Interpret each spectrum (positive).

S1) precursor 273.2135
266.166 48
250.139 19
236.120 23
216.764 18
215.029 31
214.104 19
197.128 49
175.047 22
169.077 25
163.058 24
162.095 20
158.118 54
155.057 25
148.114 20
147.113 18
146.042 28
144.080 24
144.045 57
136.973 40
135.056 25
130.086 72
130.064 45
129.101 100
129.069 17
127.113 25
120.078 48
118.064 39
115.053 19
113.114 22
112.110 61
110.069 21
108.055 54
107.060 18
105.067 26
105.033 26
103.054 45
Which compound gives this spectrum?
Fragments with one fitting formula: 112.110 C7H14N+. Tentative formulas, best first: C14H29N2O3+ (61% of fragment height). Retention time: 332 s.

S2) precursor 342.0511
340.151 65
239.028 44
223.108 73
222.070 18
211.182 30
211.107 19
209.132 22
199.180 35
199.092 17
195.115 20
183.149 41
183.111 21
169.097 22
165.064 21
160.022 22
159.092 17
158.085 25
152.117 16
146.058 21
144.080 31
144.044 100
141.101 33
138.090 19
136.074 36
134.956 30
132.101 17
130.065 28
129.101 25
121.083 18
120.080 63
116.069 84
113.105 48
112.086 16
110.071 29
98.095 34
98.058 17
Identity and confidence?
Best ion formula, uncertain: C16H12N3O4S+. This scan alone may not settle the call. Some main peaks are unassigned, so the spectrum may be mixed. Retention time: 330 s.

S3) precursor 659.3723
659.375 5 C33H51N6O8+ (precursor)
459.260 6 C24H35N4O5+
361.195 18
360.192 100
344.181 6
326.207 8
264.142 5
263.139 28
229.155 7
201.123 14 C9H17N2O3+
197.128 4 C10H17N2O2+
173.129 10 C8H17N2O2+
116.070 4 C5H10NO2+
Which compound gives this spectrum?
C33H51N6O8+; most likely C33H50N6O8 as [M+H]+. No structure assigned. Likely class: Polypeptides. Confidence 0.87. Retention time: 331 s.

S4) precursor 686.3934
686.396 94 C33H52N9O7+ (precursor)
684.373 10
669.368 5 C33H49N8O7+ loss of NH3
573.311 9
490.234 7 C22H32N7O6+ loss of C11H20N2O
489.234 32 C24H33N4O7+ loss of C9H19N5
442.254 7
441.249 17 C24H33N4O4+
440.252 7
375.168 14
342.179 8
341.184 6
327.210 8
326.207 27
294.181 18
246.117 15
245.113 100
244.129 7
233.128 5
229.154 36 C11H21N2O3+
226.119 6 C10H16N3O3+
218.136 6
217.133 34 C13H17N2O+
211.143 11 C11H19N2O2+
198.131 8
197.129 67 C10H17N2O2+
197.103 9
187.106 7 C8H15N2O3+
183.148 9 C10H19N2O+
169.134 24 C9H17N2O+
169.108 5 C7H13N4O+
155.082 7 C7H11N2O2+
120.080 5
116.070 9 C5H10NO2+
112.085 5 C5H10N3+
98.095 8 C6H12N+
Which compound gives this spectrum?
Tentatively CCC(C)C(NC(=O)C1CCCN1C(=O)C(Cc1ccccc1)NC(=O)C1CCCN1C(=O)CNC(=O)C(N)CCCNC(=N)N)C(=O)O or a related isomer (C33H51N9O7, [M+H]+). Likely class: Polypeptides. This scan alone may not settle the call. Confidence 0.56. Retention time: 311 s.
Structure candidates for C33H51N9O7 [M+H]+, most likely first: 0.56 CCC(C)C(NC(=O)C1CCCN1C(=O)C(Cc1ccccc1)NC(=O)C1CCCN1C(=O)CNC(=O)C(N)CCCNC(=N)N)C(=O)O; 0.03 CC(C)CC(NC(=O)C1CCCN1C(=O)C(Cc1ccccc1)NC(=O)C1CCCN1C(=O)CNC(=O)C(N)CCCNC(=N)N)C(=O)O (in silico); 0.41 not listed

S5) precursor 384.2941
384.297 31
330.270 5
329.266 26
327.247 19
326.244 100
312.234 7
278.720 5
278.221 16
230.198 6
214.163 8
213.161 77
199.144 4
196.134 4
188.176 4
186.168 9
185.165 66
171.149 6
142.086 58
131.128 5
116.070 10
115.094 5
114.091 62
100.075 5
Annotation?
Fragments with one fitting formula: 131.128 C5H15N4+, 116.070 C5H10NO2+. Tentative formulas, best first: C19H38N5O3+ (95% of fragment height). Retention time: 324 s.

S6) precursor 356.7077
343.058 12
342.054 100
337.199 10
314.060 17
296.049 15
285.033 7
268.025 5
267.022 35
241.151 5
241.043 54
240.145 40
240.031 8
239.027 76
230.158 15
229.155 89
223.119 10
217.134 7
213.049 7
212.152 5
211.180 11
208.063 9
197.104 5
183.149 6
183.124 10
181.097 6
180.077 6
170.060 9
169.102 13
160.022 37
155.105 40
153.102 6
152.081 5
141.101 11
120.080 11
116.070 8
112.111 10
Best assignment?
Fragments with one fitting formula: 116.070 C5H10NO2+, 112.111 C7H14N+. Retention time: 326 s.

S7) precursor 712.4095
712.412 100 C35H54N9O7+ (precursor)
695.387 1 C35H51N8O7+ loss of NH3
600.332 1
599.330 5
540.338 1
467.242 2
456.271 1
440.248 3
439.245 9
427.255 1
397.226 1
330.201 1
328.165 1
326.207 2
320.172 5
312.192 1
292.177 2
244.129 1
230.158 2
229.155 14
223.119 6
217.133 3 C13H17N2O+
213.124 2
212.104 1
211.144 2 C11H19N2O2+
183.150 2 C10H19N2O+
183.124 6
181.097 2 C9H13N2O2+
180.076 2 C8H10N3O2+
155.081 1 C7H11N2O2+
153.102 2 C8H13N2O+
152.082 1 C7H10N3O+
141.102 5 C7H13N2O+
120.079 1
116.069 1
112.086 1 C5H10N3+
Annotation?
Best ion formula, uncertain: C35H54N9O7+. Confidence 0.64. Retention time: 324 s.

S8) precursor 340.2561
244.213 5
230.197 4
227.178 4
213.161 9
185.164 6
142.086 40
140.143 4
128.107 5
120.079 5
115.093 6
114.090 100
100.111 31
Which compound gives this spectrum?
Fragments with one fitting formula: 100.111 C6H14N+. Tentative formulas, best first: C18H34N3O3+ (90% of fragment height). Retention time: 316 s.

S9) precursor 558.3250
361.195 21
360.192 100 C19H26N3O4+ loss of C10H18N2O2
326.208 7
264.142 7
263.139 48
199.144 4 C10H19N2O2+
171.149 5 C9H19N2O+
126.054 4 C6H8NO2+
Best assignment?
Tentatively CC(C)C(N)C(=O)NC(C(=O)N1CCCC1C(=O)N1CCCC1C(=O)NC(Cc1ccccc1)C(=O)O)C(C)C or a related isomer (C29H43N5O6, [M+H]+). Likely class: Polypeptides. Confidence 0.70. Retention time: 318 s.
Structure candidates for C29H43N5O6 [M+H]+, most likely first: 0.70 CC(C)C(N)C(=O)NC(C(=O)N1CCCC1C(=O)N1CCCC1C(=O)NC(Cc1ccccc1)C(=O)O)C(C)C; 0.30 not listed

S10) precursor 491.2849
263.139 7
247.111 5 C18H15O+
235.144 11
230.158 12
229.155 100
217.134 5 C13H17N2O+
183.148 6 C10H19N2O+
136.075 21 C8H10NO+
122.059 7 C7H8NO+
120.080 11
116.070 11 C5H10NO2+
104.051 5
Best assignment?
C25H39N4O6+; most likely C25H38N4O6 as [M+H]+. No structure assigned. Confidence 0.76. Retention time: 320 s.

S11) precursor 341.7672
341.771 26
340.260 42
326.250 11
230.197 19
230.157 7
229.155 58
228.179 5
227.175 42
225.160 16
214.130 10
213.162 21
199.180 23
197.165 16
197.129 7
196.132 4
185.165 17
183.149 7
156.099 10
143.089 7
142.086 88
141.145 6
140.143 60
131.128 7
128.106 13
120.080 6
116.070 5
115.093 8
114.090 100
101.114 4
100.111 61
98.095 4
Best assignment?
Fragments with one fitting formula: 140.143 C9H18N+, 131.128 C5H15N4+, 116.070 C5H10NO2+, 100.111 C6H14N+. Retention time: 313 s.

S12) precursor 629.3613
629.364 5 C32H49N6O7+ (precursor)
627.348 10
609.338 9
512.289 7 C27H38N5O5+ loss of C5H11NO2
365.218 17
361.195 22
360.192 100
358.138 9 C18H20N3O5+
337.223 15
326.207 7
312.192 6
270.180 4 C13H24N3O3+
264.141 6
263.139 31
252.134 5 C12H18N3O3+
245.130 13
244.129 76
240.171 5
229.155 18
227.103 4
217.134 12 C13H17N2O+
215.139 5 C10H19N2O3+
211.144 9 C11H19N2O2+
197.129 4 C10H17N2O2+
195.113 4 C10H15N2O2+
184.076 8 C12H10NO+
183.149 16 C10H19N2O+
171.113 8 C8H15N2O2+
155.081 17 C7H11N2O2+
147.076 18 C5H11N2O3+
144.101 5 C7H14NO2+
130.050 5 C5H8NO3+
127.086 5 C6H11N2O+
126.054 5 C6H8NO2+
120.080 8
116.069 9 C5H10NO2+
Best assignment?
C32H49N6O7+; most likely C32H48N6O7 as [M+H]+. No structure assigned. Confidence 0.77. Retention time: 332 s.

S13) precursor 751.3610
751.364 100 C38H51N6O10+ (precursor)
589.305 3
588.303 9
490.237 24
489.234 84
462.243 3
461.239 15
440.251 6
393.185 4
392.182 12
374.171 9
361.195 6
360.193 26
342.181 9
327.174 8
326.206 7
326.171 48
293.114 4
264.142 13
263.139 85
262.126 6
261.123 55
234.132 6
233.129 39
229.154 9 C11H21N2O3+
229.118 4
209.092 14 C10H13N2O3+
197.128 33 C10H17N2O2+
181.097 8 C9H13N2O2+
169.134 28 C9H17N2O+
166.086 30 C9H12NO2+
136.075 27 C8H10NO+
120.080 8
Which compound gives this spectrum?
Likely CC(C)C(NC(=O)C1CCCN1C(=O)C(N)Cc1ccc(O)cc1)C(=O)NC(CCC(=O)O)C(=O)N1CCCC1C(=O)NC(Cc1ccccc1)C(=O)O or a close isomer (C38H50N6O10, [M+H]+). Likely class: Carboxylic acids and derivatives. Confidence 0.78. Retention time: 319 s.
Structure candidates for C38H50N6O10 [M+H]+, most likely first: 0.78 CC(C)C(NC(=O)C1CCCN1C(=O)C(N)Cc1ccc(O)cc1)C(=O)NC(CCC(=O)O)C(=O)N1CCCC1C(=O)NC(Cc1ccccc1)C(=O)O; 0.22 not listed

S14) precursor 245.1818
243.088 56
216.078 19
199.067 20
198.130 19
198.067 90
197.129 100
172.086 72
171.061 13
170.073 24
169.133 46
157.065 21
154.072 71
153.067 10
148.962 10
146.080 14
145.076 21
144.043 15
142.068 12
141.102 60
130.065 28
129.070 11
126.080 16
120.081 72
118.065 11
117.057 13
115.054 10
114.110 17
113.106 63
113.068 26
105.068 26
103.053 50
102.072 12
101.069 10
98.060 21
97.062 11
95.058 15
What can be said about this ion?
Fragments with one fitting formula: 101.069 C4H9N2O+. Retention time: 316 s.

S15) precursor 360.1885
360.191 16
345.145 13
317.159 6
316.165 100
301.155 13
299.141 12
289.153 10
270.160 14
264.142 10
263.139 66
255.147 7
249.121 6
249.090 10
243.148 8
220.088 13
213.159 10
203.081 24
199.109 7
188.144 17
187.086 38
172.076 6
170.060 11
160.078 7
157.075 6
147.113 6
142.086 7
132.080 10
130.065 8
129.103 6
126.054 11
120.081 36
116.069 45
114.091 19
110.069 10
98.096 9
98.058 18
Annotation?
Reads as metal adduct ion. Confidence 0.51. Retention time: 318 s.

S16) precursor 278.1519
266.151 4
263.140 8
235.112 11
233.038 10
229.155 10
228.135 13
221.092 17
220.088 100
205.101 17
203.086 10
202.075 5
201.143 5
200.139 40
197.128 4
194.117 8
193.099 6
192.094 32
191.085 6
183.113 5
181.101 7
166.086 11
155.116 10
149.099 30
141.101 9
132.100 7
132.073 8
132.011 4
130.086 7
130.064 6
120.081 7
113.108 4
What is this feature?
Tentative formulas, best first: C11H24N3O3S+ (92% of fragment height). Retention time: 310 s.

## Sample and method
Species: Photorhabdus or Xenorhabdus
Acquired on: impact
Preparation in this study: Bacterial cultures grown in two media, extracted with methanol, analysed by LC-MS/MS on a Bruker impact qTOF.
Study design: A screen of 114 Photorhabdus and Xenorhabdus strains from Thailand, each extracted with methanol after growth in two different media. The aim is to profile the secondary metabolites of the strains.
Material: bacterial culture extract
Extract: methanol
Method: Bruker impact qTOF LC-MS/MS
Dataset: PhotoXeno Thai screen
